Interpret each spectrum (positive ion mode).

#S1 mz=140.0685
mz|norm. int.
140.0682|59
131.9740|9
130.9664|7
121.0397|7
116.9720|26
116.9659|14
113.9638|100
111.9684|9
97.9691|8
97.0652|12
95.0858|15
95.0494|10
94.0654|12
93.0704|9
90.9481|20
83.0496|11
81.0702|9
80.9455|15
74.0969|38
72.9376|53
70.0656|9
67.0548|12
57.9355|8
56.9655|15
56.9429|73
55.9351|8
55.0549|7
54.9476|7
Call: Reads as inorganic or metal-containing ion. A better scan would help confirm this. tR 0.5 min.

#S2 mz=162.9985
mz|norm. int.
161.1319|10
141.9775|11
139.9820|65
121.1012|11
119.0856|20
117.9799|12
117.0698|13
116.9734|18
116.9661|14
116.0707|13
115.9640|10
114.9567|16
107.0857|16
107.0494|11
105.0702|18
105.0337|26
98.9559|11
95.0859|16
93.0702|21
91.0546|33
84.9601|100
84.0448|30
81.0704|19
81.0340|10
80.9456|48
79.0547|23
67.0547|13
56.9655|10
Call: Reads as inorganic or metal-containing ion. tR 0.6 min.

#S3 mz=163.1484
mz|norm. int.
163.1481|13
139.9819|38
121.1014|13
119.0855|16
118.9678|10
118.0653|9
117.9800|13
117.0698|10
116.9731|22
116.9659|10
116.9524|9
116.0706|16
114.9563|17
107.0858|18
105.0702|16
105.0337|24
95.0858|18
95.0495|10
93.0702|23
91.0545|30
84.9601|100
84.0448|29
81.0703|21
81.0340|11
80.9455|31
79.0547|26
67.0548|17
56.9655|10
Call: Tentative composition C12H19+. Much of the strong signal is not assigned to this ion. tR 0.5 min.

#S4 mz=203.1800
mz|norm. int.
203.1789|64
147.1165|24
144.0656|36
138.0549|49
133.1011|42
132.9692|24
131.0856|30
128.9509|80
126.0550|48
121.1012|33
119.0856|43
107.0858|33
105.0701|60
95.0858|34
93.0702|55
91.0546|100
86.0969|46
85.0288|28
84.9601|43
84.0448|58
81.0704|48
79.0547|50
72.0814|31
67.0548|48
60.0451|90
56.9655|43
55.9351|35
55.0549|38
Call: Precursor loses C4H8 to 147.1165. Low-mass fragments fit 133.1011 C10H13+, 131.0856 C10H11+, 121.1012 C9H13+, 119.0856 C9H11+, 107.0858 C8H11+, 105.0701 C8H9+, 95.0858 C7H11+, 93.0702 C7H9+, 91.0546 C7H7+, 81.0704 C6H9+, 79.0547 C6H7+, 67.0548 C5H7+, 55.0549 C4H7+. tR 0.3 min.

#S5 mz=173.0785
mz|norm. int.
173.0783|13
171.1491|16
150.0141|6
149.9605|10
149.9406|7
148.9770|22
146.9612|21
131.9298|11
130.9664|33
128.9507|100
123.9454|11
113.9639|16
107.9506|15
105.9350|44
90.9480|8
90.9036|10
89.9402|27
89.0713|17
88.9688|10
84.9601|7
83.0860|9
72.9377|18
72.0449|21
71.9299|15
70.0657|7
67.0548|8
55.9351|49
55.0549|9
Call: Tentative composition C6H14NaO4+. This spectrum alone may not be enough to confirm it. Much of the strong signal is not assigned to this ion. tR 0.5 min.

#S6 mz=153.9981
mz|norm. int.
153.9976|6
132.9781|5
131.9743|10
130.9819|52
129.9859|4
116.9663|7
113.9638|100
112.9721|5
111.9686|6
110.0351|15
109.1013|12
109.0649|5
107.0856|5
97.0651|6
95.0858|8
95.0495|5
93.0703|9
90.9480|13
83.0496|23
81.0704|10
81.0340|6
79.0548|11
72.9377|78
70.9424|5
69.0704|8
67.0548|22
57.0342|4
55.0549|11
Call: Reads as inorganic or metal-containing ion. A better scan would help confirm this. tR 0.6 min.

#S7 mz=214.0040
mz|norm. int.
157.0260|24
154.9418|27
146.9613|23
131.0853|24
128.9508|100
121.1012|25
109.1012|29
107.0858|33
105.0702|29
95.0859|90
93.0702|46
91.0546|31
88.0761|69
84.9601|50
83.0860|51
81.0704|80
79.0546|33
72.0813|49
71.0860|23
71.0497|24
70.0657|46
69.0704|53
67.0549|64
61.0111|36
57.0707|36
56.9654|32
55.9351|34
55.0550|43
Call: Reads as inorganic or metal-containing ion. A better scan would help confirm this. tR 0.5 min.

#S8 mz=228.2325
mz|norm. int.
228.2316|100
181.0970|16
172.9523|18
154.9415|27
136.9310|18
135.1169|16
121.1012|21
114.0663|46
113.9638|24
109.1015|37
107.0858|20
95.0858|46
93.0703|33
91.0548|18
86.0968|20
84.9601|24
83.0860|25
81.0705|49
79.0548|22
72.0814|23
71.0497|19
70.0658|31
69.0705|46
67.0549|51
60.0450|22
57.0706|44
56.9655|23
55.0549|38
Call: Tentative composition C14H30NO+. tR 0.6 min.
Fragment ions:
- 228.2316: C14H30NO+ precursor
- 121.1012: C9H13+ loss of C5H17NO
- 109.1015: C8H13+ loss of C6H17NO
- 107.0858: C8H11+ loss of C6H19NO
- 95.0858: C7H11+ loss of C7H19NO
- 93.0703: C7H9+ loss of C7H21NO
- 86.0968: C5H12N+ loss of C9H18O
- 83.0860: C6H11+ loss of C8H19NO
- 81.0705: C6H9+ loss of C8H21NO
- 79.0548: C6H7+ loss of C8H23NO
- 72.0814: C4H10N+ loss of C10H20O
- 71.0497: C4H7O+ loss of C10H23N
- 70.0658: C4H8N+ loss of C10H22O
- 69.0705: C5H9+ loss of C9H21NO
- 67.0549: C5H7+ loss of C9H23NO
- 60.0450: C2H6NO+ loss of C12H24
- 57.0706: C4H9+ loss of C10H21NO
- 55.0549: C4H7+ loss of C10H23NO
Chance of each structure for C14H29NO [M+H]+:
- Tetradecanamide, CCCCCCCCCCCCCC(N)=O 0.10
- other 0.90

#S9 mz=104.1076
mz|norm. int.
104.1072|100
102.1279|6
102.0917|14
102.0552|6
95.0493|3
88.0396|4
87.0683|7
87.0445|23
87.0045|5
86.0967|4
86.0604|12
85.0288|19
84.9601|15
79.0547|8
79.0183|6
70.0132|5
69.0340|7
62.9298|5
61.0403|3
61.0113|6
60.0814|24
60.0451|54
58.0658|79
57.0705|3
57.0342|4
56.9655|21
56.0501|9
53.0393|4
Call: Tentative composition C5H14NO+. tR 0.4 min.
Fragment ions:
- 104.1072: C5H14NO+ precursor
- 86.0967: C5H12N+ loss of H2O
- 60.0814: C3H10N+ loss of C2H4O
- 60.0451: C2H6NO+ loss of C3H8
- 58.0658: C3H8N+ loss of C2H6O
- 57.0705: C4H9+ loss of CH5NO
- 57.0342: C3H5O+ loss of C2H9N
- 56.0501: C3H6N+ loss of C2H8O
- 53.0393: C4H5+ loss of CH9NO

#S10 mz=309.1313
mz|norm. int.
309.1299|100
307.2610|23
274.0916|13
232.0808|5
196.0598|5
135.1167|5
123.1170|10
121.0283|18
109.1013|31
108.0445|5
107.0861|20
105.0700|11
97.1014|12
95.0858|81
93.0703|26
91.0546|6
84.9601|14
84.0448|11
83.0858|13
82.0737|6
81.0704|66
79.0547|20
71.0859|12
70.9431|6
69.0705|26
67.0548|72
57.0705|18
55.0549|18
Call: Low-mass fragments fit 135.1167 C10H15+, 123.1170 C9H15+, 121.0283 C7H5O2+, 109.1013 C8H13+, 108.0445 C6H6NO+, 107.0861 C8H11+, 105.0700 C8H9+, 97.1014 C7H13+, 95.0858 C7H11+, 93.0703 C7H9+, 91.0546 C7H7+, 84.0448 C4H6NO+, 83.0858 C6H11+, 81.0704 C6H9+, 79.0547 C6H7+, 71.0859 C5H11+, 69.0705 C5H9+, 67.0548 C5H7+, 57.0705 C4H9+, 55.0549 C4H7+. tR 0.3 min.

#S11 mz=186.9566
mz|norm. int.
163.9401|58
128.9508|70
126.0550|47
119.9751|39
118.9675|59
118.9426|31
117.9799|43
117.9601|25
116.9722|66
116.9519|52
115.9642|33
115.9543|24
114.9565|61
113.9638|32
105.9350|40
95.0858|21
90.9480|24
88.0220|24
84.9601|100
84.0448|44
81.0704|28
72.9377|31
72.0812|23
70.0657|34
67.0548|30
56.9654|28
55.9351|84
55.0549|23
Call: Reads as inorganic or metal-containing ion. tR 0.5 min.

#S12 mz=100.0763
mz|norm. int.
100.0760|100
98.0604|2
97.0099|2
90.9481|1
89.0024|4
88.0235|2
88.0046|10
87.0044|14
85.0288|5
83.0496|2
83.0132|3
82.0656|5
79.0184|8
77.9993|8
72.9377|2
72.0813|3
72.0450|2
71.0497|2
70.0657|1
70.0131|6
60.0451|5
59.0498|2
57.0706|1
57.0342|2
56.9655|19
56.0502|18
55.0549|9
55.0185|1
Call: Likely formula C5H9NO ([M+H]+, ion C5H10NO+). tR 0.5 min.

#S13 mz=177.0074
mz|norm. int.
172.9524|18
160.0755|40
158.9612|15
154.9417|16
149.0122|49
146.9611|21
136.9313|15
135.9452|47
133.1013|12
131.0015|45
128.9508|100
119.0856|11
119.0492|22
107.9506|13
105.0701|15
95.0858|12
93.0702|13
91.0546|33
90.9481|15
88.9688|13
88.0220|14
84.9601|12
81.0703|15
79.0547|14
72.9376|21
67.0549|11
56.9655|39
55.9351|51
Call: Reads as iron adduct ion (FeC2H9N4O2+). tR 0.6 min.

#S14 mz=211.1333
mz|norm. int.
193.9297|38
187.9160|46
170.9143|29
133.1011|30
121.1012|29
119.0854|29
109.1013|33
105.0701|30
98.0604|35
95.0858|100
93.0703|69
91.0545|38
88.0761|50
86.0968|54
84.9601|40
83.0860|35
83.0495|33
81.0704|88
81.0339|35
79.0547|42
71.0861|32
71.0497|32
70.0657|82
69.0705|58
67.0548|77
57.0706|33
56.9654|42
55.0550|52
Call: Low-mass fragments fit 133.1011 C10H13+, 121.1012 C9H13+, 119.0854 C9H11+, 109.1013 C8H13+, 105.0701 C8H9+, 95.0858 C7H11+, 93.0703 C7H9+, 91.0545 C7H7+, 88.0761 C4H10NO+, 86.0968 C5H12N+, 83.0860 C6H11+, 83.0495 C5H7O+, 81.0704 C6H9+, 81.0339 C5H5O+, 79.0547 C6H7+, 71.0861 C5H11+, 71.0497 C4H7O+, 69.0705 C5H9+, 67.0548 C5H7+. tR 0.5 min.

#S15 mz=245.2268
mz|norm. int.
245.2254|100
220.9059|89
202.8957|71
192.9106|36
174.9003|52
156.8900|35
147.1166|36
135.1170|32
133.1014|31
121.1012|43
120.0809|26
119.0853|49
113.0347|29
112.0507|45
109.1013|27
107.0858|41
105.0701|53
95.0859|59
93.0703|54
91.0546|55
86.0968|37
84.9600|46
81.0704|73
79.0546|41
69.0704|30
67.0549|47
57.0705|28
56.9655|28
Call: Low-mass fragments fit 135.1170 C10H15+, 133.1014 C10H13+, 121.1012 C9H13+, 119.0853 C9H11+, 109.1013 C8H13+, 107.0858 C8H11+, 105.0701 C8H9+, 95.0859 C7H11+, 93.0703 C7H9+, 91.0546 C7H7+, 81.0704 C6H9+, 79.0546 C6H7+, 69.0704 C5H9+, 67.0549 C5H7+, 57.0705 C4H9+. tR 0.3 min.

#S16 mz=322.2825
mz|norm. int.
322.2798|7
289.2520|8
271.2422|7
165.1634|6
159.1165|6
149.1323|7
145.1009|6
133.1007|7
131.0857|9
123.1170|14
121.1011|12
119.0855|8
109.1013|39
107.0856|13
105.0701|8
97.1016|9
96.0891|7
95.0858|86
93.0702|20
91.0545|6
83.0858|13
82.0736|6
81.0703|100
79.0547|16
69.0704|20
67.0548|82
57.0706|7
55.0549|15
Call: Low-mass fragments fit 121.1011 C9H13+, 119.0855 C9H11+, 109.1013 C8H13+, 107.0856 C8H11+, 105.0701 C8H9+, 97.1016 C7H13+, 95.0858 C7H11+, 93.0702 C7H9+, 91.0545 C7H7+, 83.0858 C6H11+, 81.0703 C6H9+, 79.0547 C6H7+, 69.0704 C5H9+, 67.0548 C5H7+, 57.0706 C4H9+. tR 0.5 min.

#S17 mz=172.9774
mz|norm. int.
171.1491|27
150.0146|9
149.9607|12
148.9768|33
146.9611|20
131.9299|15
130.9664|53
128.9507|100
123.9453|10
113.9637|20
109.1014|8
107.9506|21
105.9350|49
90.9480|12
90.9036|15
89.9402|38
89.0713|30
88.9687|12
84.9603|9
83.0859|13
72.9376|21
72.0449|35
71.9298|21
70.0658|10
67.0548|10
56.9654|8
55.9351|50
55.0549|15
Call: Reads as inorganic or metal-containing ion. tR 0.5 min.

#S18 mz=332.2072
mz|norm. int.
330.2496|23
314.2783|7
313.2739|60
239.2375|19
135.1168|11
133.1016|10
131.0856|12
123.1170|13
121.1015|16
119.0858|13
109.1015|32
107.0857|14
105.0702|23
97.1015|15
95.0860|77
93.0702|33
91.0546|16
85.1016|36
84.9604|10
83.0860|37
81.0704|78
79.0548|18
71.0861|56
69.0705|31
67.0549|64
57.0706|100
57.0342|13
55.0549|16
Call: Low-mass fragments fit 135.1168 C10H15+, 131.0856 C10H11+, 123.1170 C9H15+, 121.1015 C9H13+, 119.0858 C9H11+, 109.1015 C8H13+, 107.0857 C8H11+, 105.0702 C8H9+, 97.1015 C7H13+, 95.0860 C7H11+, 93.0702 C7H9+, 91.0546 C7H7+, 85.1016 C6H13+, 83.0860 C6H11+, 81.0704 C6H9+, 79.0548 C6H7+, 71.0861 C5H11+, 69.0705 C5H9+, 67.0549 C5H7+, 57.0342 C3H5O+. tR 0.4 min.

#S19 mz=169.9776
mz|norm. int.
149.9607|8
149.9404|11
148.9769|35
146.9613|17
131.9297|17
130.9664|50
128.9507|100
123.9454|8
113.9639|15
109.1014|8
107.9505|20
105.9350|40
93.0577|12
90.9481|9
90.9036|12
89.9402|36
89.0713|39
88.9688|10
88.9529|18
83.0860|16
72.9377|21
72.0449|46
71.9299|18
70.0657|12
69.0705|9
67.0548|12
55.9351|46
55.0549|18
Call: Reads as inorganic or metal-containing ion. tR 0.5 min.

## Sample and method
Acquired on: Q Exactive Plus
Study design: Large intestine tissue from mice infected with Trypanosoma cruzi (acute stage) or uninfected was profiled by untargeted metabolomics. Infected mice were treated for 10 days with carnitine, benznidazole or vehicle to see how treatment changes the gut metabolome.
Run type: blank
Method: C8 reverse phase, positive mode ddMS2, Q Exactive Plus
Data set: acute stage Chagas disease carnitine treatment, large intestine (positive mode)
